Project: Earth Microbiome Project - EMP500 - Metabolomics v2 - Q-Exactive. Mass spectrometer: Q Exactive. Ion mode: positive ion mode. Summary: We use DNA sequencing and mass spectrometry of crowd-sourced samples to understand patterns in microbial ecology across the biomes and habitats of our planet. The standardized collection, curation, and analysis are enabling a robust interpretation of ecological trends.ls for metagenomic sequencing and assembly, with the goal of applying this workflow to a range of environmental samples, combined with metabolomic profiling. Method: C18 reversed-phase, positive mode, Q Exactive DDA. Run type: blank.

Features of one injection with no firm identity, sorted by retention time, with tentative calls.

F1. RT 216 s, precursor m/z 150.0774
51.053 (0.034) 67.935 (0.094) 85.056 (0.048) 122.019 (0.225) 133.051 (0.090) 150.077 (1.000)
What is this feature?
Ion C6H8N5+, likely [M+H]+ of C6H7N5; structure open.

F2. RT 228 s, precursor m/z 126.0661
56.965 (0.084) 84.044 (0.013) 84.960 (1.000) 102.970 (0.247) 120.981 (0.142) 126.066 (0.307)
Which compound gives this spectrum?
Ion formula probably C5H8N3O+. The call may need more than this one scan. Some main peaks are unassigned, so the spectrum may be mixed.

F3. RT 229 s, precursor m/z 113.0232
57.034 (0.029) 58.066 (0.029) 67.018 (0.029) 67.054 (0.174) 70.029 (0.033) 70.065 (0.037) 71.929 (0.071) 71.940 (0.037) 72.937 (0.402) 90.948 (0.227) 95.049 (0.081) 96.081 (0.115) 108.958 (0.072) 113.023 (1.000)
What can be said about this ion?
Ion formula probably C5H5O3+.
